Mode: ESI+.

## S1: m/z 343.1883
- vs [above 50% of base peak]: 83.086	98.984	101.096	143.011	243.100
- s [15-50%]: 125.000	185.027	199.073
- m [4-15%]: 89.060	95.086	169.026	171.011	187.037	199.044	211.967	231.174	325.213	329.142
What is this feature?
[M+H]+ of C14H31O7P; best candidate, uncertain: bis(2-butoxyethyl) 2-hydroxyethyl phosphate, CCCCOCCOP(=O)(OCCO)OCCOCCCC. Likely class: Organic phosphoric acids and derivatives. Observed at 8.2 min.
Candidates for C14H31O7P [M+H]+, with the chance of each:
  bis(2-butoxyethyl) 2-hydroxyethyl phosphate, CCCCOCCOP(=O)(OCCO)OCCOCCCC, p=0.61
  CCCCOCCOCCOP(=O)(O)OCCOCCCC (in silico), p=0.05
  not listed, p=0.34
Peak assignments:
  243.100: C8H20O6P+
  199.073: C6H16O5P+
  187.037: C4H12O6P+
  169.026: C4H10O5P+
  143.011: C2H8O5P+
  125.000: C2H6O4P+
  101.096: C6H13O+
  98.984: H4O4P+
  95.086: C7H11+
  89.060: C4H9O2+
  83.086: C6H11+

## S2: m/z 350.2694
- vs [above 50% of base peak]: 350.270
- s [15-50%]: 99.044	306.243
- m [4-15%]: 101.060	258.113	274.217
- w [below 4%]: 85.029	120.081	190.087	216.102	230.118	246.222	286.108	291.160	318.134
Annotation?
Best ion formula, uncertain: C21H36NO3+. Observed at 8.2 min.
Peak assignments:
  350.270: C21H36NO3+ precursor
  306.243: C19H32NO2+ (C2H4O lost)
  274.217: C18H28NO+ (C3H8O2 lost)
  101.060: C5H9O2+
  99.044: C5H7O2+

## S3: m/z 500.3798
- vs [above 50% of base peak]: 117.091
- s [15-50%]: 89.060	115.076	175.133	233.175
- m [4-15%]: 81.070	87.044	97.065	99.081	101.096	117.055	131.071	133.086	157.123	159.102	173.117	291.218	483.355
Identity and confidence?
Likely PPG (8), CC(O)COC(C)COC(C)COC(C)COC(C)COC(C)COC(C)COC(C)CO (C24H50O9, [M+NH4]+). Likely class: Organooxygen compounds. Observed at 8.2 min.
Candidates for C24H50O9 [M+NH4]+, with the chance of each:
  PPG (8), CC(O)COC(C)COC(C)COC(C)COC(C)COC(C)COC(C)COC(C)CO, p=0.73
  OCCCOCCCOCCCOCCCOCCCOCCCOCCCOCCCO, p=0.05
  CC(O)COC(C)COC(C)COC(C)COCC(C)OCC(C)OCC(C)OCC(C)O, p=0.04
  not listed, p=0.18
Peak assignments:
  483.355: C24H51O9+ (NH3 lost)
  233.175: C12H25O4+
  175.133: C9H19O3+
  173.117: C9H17O3+
  159.102: C8H15O3+
  157.123: C9H17O2+
  131.071: C6H11O3+
  117.091: C6H13O2+
  117.055: C5H9O3+
  115.076: C6H11O2+
  101.096: C6H13O+
  99.081: C6H11O+
  97.065: C6H9O+
  89.060: C4H9O2+
  87.044: C4H7O2+
  81.070: C6H9+

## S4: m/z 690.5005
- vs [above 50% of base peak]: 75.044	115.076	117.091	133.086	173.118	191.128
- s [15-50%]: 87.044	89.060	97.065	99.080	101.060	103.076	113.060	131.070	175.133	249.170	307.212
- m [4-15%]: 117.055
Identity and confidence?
C33H72NO13+; most likely C33H68O13 as [M+NH4]+. No structure assigned. Observed at 8.2 min.
Peak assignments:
  307.212: C15H31O6+
  249.170: C12H25O5+
  191.128: C9H19O4+
  175.133: C9H19O3+
  173.118: C9H17O3+
  131.070: C6H11O3+
  117.091: C6H13O2+
  117.055: C5H9O3+
  115.076: C6H11O2+
  113.060: C6H9O2+
  103.076: C5H11O2+
  101.060: C5H9O2+
  99.080: C6H11O+
  97.065: C6H9O+
  89.060: C4H9O2+
  87.044: C4H7O2+
  75.044: C3H7O2+

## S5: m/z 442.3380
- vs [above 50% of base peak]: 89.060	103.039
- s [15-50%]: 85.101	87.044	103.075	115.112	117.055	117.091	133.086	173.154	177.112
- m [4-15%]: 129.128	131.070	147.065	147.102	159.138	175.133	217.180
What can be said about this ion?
C21H48NO8+; most likely C21H44O8 as [M+NH4]+. No structure assigned. A better scan would help confirm this. Observed at 8.2 min.
Peak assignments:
  217.180: C12H25O3+
  177.112: C8H17O4+
  175.133: C9H19O3+
  173.154: C10H21O2+
  159.138: C9H19O2+
  147.102: C7H15O3+
  147.065: C6H11O4+
  131.070: C6H11O3+
  129.128: C8H17O+
  117.091: C6H13O2+
  117.055: C5H9O3+
  115.112: C7H15O+
  103.075: C5H11O2+
  103.039: C4H7O3+
  89.060: C4H9O2+
  87.044: C4H7O2+
  85.101: C6H13+

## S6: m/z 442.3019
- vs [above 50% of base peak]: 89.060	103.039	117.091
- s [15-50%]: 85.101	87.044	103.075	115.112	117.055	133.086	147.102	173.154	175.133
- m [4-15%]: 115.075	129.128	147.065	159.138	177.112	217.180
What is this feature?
[M+NH4]+ of C20H40O9; best candidate, uncertain: CCCCCCOCCOCCOCCOCCOCCOCCOCC(=O)O. Likely class: Carboxylic acids and derivatives. Observed at 8.3 min.
Candidates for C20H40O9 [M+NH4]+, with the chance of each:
  CCCCCCOCCOCCOCCOCCOCCOCCOCC(=O)O, p=0.56
  not listed, p=0.44
Peak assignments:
  217.180: C12H25O3+
  177.112: C8H17O4+
  175.133: C9H19O3+
  173.154: C10H21O2+
  159.138: C9H19O2+
  147.102: C7H15O3+
  147.065: C6H11O4+
  129.128: C8H17O+
  117.091: C6H13O2+
  117.055: C5H9O3+
  115.112: C7H15O+
  115.075: C6H11O2+
  103.075: C5H11O2+
  103.039: C4H7O3+
  89.060: C4H9O2+
  87.044: C4H7O2+
  85.101: C6H13+

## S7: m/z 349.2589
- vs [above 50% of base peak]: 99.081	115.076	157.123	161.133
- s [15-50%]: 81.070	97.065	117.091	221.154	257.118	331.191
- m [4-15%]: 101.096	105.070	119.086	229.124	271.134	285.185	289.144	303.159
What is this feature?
Best ion formula, uncertain: C18H37O6+. A better scan would help confirm this. Observed at 8.3 min.
Peak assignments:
  161.133: C12H17+
  157.123: C9H17O2+
  119.086: C9H11+
  117.091: C6H13O2+
  115.076: C6H11O2+
  105.070: C8H9+
  101.096: C6H13O+
  99.081: C6H11O+
  97.065: C6H9O+
  81.070: C6H9+

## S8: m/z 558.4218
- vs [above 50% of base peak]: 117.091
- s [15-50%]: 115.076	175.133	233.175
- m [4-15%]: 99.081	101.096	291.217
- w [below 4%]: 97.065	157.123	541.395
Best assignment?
[M+NH4]+ of C27H56O10; best candidate, uncertain: PPG (9), CC(O)COC(C)COC(C)COC(C)COC(C)COC(C)COC(C)COC(C)COC(C)CO. Likely class: Organooxygen compounds. Observed at 8.3 min.
Candidates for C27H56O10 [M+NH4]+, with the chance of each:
  PPG (9), CC(O)COC(C)COC(C)COC(C)COC(C)COC(C)COC(C)COC(C)COC(C)CO, p=0.67
  not listed, p=0.33
Peak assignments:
  291.217: C15H31O5+
  233.175: C12H25O4+
  175.133: C9H19O3+
  117.091: C6H13O2+
  115.076: C6H11O2+
  101.096: C6H13O+
  99.081: C6H11O+

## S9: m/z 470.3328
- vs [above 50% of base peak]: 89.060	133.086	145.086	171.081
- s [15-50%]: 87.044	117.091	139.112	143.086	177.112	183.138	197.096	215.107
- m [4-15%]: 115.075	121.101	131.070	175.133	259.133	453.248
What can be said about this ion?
C22H48NO9+; most likely C22H44O9 as [M+NH4]+. No structure assigned. Likely class: Fatty Acyls. A better scan would help confirm this. Observed at 8.3 min.
Peak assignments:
  215.107: C14H15O2+
  197.096: C14H13O+
  183.138: C11H19O2+
  177.112: C8H17O4+
  175.133: C9H19O3+
  171.081: C12H11O+
  145.086: C7H13O3+
  143.086: C11H11+
  139.112: C9H15O+
  131.070: C6H11O3+
  121.101: C9H13+
  117.091: C6H13O2+
  115.075: C6H11O2+
  89.060: C4H9O2+
  87.044: C4H7O2+

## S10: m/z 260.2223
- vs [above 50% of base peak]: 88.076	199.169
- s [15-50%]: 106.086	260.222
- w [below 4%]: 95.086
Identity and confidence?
Likely N,N-bis(2-hydroxyethyl)decanamide, CCCCCCCCCC(=O)N(CCO)CCO (C14H29NO3, [M+H]+). Likely class: Fatty Acyls. Observed at 8.3 min.
Candidates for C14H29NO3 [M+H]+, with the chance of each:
  N,N-bis(2-hydroxyethyl)decanamide, CCCCCCCCCC(=O)N(CCO)CCO, p=0.77
  not listed, p=0.23
Peak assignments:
  260.222: C14H30NO3+ precursor
  199.169: C12H23O2+ (C2H7NO lost)
  106.086: C4H12NO2+
  88.076: C4H10NO+

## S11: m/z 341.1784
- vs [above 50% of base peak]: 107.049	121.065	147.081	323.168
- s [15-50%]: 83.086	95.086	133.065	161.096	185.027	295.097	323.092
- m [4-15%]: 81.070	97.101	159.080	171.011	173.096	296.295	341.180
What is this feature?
Best ion formula, uncertain: C18H29O4S+. Observed at 8.4 min.
Peak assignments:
  341.180: C18H29O4S+ precursor
  323.168: C18H27O3S+ (H2O lost)
  185.027: C8H9O3S+
  173.096: C12H13O+
  171.011: C7H7O3S+
  161.096: C11H13O+
  159.080: C11H11O+
  147.081: C10H11O+
  133.065: C9H9O+
  121.065: C8H9O+
  107.049: C7H7O+
  97.101: C7H13+
  95.086: C7H11+
  83.086: C6H11+
  81.070: C6H9+

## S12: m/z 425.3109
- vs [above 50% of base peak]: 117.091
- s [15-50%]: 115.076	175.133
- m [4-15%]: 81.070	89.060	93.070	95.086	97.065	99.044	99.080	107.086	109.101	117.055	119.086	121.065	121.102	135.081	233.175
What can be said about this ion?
Likely PPG (7), CC(O)COC(C)COC(C)COC(C)COC(C)COC(C)COC(C)CO or a close isomer (C21H44O8, [M+H]+). Likely class: Organooxygen compounds. Observed at 8.4 min.
Candidates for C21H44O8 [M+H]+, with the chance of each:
  PPG (7), CC(O)COC(C)COC(C)COC(C)COC(C)COC(C)COC(C)CO, p=0.29
  CC(O)COCC(C)OCC(C)OCC(C)OCC(C)OCC(C)OCC(C)O, p=0.05
  OCCCOCCCOCCCOCCCOCCCOCCCOCCCO, p=0.04
  not listed, p=0.62
Peak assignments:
  233.175: C12H25O4+
  175.133: C9H19O3+
  135.081: C9H11O+
  121.102: C9H13+
  121.065: C8H9O+
  119.086: C9H11+
  117.091: C6H13O2+
  117.055: C5H9O3+
  115.076: C6H11O2+
  109.101: C8H13+
  107.086: C8H11+
  99.080: C6H11O+
  99.044: C5H7O2+
  97.065: C6H9O+
  95.086: C7H11+
  93.070: C7H9+
  89.060: C4H9O2+
  81.070: C6H9+

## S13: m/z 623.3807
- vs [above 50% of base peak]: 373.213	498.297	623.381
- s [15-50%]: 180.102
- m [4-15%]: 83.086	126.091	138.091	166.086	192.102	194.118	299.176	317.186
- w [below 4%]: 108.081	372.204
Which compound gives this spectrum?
C35H51N4O6+; most likely C35H50N4O6 as [M+H]+. No structure assigned. Likely class: Tetrapyrroles and derivatives. Observed at 8.4 min.
Peak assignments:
  623.381: C35H51N4O6+ precursor
  498.297: C28H40N3O5+
  373.213: C21H29N2O4+
  317.186: C18H25N2O3+
  299.176: C18H23N2O2+
  194.118: C11H16NO2+
  192.102: C11H14NO2+
  180.102: C10H14NO2+
  166.086: C9H12NO2+
  138.091: C8H12NO+
  126.091: C7H12NO+
  83.086: C6H11+

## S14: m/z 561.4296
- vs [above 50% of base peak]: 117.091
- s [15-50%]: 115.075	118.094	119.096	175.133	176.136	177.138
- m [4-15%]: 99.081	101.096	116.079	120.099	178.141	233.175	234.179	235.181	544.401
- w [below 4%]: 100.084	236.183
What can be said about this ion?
By mass alone: 117.091 C6H13O2+, 115.075 C6H11O2+, 99.081 C6H11O+. No formula scored well. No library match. Observed at 8.4 min.

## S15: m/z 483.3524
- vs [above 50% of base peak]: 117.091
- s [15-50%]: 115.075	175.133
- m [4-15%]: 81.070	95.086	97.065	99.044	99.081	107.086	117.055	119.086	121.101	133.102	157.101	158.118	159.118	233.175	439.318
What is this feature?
Likely PPG (8), CC(O)COC(C)COC(C)COC(C)COC(C)COC(C)COC(C)COC(C)CO or a close isomer (C24H50O9, [M+H]+). Likely class: Organooxygen compounds. Observed at 8.4 min.
Candidates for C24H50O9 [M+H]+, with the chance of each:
  PPG (8), CC(O)COC(C)COC(C)COC(C)COC(C)COC(C)COC(C)COC(C)CO, p=0.31
  CC(O)COC(C)COC(C)COC(C)COCC(C)OCC(C)OCC(C)OCC(C)O, p=0.06
  not listed, p=0.63
Peak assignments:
  233.175: C12H25O4+
  175.133: C9H19O3+
  157.101: C12H13+
  121.101: C9H13+
  119.086: C9H11+
  117.091: C6H13O2+
  117.055: C5H9O3+
  115.075: C6H11O2+
  107.086: C8H11+
  99.081: C6H11O+
  99.044: C5H7O2+
  97.065: C6H9O+
  95.086: C7H11+
  81.070: C6H9+

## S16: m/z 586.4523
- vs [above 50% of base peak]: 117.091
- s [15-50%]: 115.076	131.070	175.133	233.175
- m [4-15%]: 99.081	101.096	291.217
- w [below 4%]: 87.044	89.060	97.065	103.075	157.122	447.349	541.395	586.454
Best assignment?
C29H64NO10+; most likely C29H60O10 as [M+NH4]+. No structure assigned. Likely class: Organooxygen compounds. Observed at 8.4 min.
Candidates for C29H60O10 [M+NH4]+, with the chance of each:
  CCOCC(C)OCC(C)OCC(C)OCC(C)OCC(C)OCC(C)OCC(C)OCC(C)OCC(C)O, p=0.35
  CCOC(C)COC(C)COC(C)COC(C)COC(C)COC(C)COC(C)COC(C)COC(C)CO, p=0.27
  not listed, p=0.38
Peak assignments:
  586.454: C29H64NO10+ precursor
  291.217: C15H31O5+
  233.175: C12H25O4+
  175.133: C9H19O3+
  131.070: C6H11O3+
  117.091: C6H13O2+
  115.076: C6H11O2+
  101.096: C6H13O+
  99.081: C6H11O+

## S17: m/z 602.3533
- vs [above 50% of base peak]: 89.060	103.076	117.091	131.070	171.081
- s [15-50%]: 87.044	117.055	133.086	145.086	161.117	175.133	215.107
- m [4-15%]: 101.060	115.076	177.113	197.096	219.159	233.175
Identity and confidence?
Best ion formula, uncertain: C30H52NO11+. Observed at 8.4 min.
Peak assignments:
  233.175: C12H25O4+
  219.159: C11H23O4+
  215.107: C14H15O2+
  197.096: C14H13O+
  177.113: C8H17O4+
  175.133: C9H19O3+
  171.081: C12H11O+
  161.117: C8H17O3+
  145.086: C7H13O3+
  131.070: C6H11O3+
  117.091: C6H13O2+
  117.055: C5H9O3+
  115.076: C6H11O2+
  103.076: C5H11O2+
  101.060: C5H9O2+
  89.060: C4H9O2+
  87.044: C4H7O2+

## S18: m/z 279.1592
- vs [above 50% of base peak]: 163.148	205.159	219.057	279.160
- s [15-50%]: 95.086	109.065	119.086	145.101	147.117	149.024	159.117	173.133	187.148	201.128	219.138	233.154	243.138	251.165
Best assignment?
C16H23O4+; most likely C16H22O4 as [M+H]+. No structure assigned. Observed at 8.5 min.
Peak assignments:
  279.160: C16H23O4+ precursor
  251.165: C15H23O3+ (CO lost)
  243.138: C16H19O2+ (2 H2O lost)
  233.154: C15H21O2+ (CH2O2 lost)
  219.138: C14H19O2+ (C2H4O2 lost)
  205.159: C14H21O+ (C2H2O3 lost)
  201.128: C14H17O+ (C2H6O3 lost)
  187.148: C14H19+ (C2H4O4 lost)
  173.133: C13H17+
  163.148: C12H19+
  159.117: C12H15+
  149.024: C8H5O3+
  147.117: C11H15+
  145.101: C11H13+
  119.086: C9H11+
  109.065: C7H9O+
  95.086: C7H11+

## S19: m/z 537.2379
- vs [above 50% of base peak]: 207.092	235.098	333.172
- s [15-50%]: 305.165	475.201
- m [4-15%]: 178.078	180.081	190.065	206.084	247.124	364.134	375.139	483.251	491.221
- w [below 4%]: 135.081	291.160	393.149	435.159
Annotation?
Ranked ion formulas (unconfirmed): C25H37N4O7S+ 0.11. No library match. Observed at 8.5 min.

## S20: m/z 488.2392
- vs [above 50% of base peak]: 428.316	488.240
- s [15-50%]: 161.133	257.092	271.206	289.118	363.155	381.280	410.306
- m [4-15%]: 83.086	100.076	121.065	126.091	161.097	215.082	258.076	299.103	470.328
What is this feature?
By mass alone: 161.133 C12H17+, 126.091 C7H12NO+, 121.065 C8H9O+, 83.086 C6H11+. No formula scored well. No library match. Observed at 8.5 min.

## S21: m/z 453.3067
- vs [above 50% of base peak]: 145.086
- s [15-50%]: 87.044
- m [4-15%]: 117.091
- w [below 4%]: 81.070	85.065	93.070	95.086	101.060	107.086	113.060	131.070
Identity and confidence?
Best ion formula, uncertain: C22H45O9+. Observed at 8.5 min.
Peak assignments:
  145.086: C7H13O3+
  117.091: C6H13O2+
  87.044: C4H7O2+

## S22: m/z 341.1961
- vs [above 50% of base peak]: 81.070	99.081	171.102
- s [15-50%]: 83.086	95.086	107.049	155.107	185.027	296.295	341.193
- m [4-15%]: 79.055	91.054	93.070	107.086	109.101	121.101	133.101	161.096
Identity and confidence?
Best ion formula, uncertain: C18H29O6+. Observed at 8.5 min.
Peak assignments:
  341.193: C18H29O6+ precursor
  171.102: C9H15O3+
  161.096: C11H13O+
  155.107: C9H15O2+
  121.101: C9H13+
  109.101: C8H13+
  107.086: C8H11+
  107.049: C7H7O+
  99.081: C6H11O+
  95.086: C7H11+
  93.070: C7H9+
  91.054: C7H7+
  83.086: C6H11+
  81.070: C6H9+
  79.055: C6H7+

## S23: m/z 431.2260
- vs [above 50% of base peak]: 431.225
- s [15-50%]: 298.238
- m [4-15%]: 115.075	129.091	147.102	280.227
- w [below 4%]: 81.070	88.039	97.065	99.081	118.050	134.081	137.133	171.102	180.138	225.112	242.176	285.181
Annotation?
Best ion formula, uncertain: C19H36NaO9+. This ion alone may not settle the call. Observed at 8.6 min.

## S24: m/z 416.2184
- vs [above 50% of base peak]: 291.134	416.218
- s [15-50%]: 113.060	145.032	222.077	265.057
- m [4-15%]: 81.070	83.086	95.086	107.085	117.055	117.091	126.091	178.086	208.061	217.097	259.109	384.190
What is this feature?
C22H30N3O5+; most likely C22H29N3O5 as [M+H]+. No structure assigned. Observed at 8.6 min.
Peak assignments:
  416.218: C22H30N3O5+ precursor
  291.134: C15H19N2O4+
  259.109: C14H15N2O3+
  222.077: C11H12NO4+
  217.097: C12H13N2O2+
  208.061: C10H10NO4+
  178.086: C10H12NO2+
  126.091: C7H12NO+
  117.091: C6H13O2+
  117.055: C5H9O3+
  113.060: C6H9O2+
  107.085: C8H11+
  95.086: C7H11+
  83.086: C6H11+
  81.070: C6H9+

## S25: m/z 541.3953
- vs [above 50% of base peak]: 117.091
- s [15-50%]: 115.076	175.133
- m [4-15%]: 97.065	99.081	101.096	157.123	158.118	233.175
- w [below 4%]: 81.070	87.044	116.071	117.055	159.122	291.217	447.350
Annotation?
[M+H]+ of C27H56O10; best candidate, uncertain: PPG (9), CC(O)COC(C)COC(C)COC(C)COC(C)COC(C)COC(C)COC(C)COC(C)CO. Likely class: Organooxygen compounds. Observed at 8.6 min.
Candidates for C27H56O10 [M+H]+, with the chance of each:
  PPG (9), CC(O)COC(C)COC(C)COC(C)COC(C)COC(C)COC(C)COC(C)COC(C)CO, p=0.67
  not listed, p=0.33
Peak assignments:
  233.175: C12H25O4+
  175.133: C9H19O3+
  157.123: C9H17O2+
  117.091: C6H13O2+
  115.076: C6H11O2+
  101.096: C6H13O+
  99.081: C6H11O+
  97.065: C6H9O+

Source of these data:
Source given for the study: environmental samples
Instrument: Q Exactive
Preparation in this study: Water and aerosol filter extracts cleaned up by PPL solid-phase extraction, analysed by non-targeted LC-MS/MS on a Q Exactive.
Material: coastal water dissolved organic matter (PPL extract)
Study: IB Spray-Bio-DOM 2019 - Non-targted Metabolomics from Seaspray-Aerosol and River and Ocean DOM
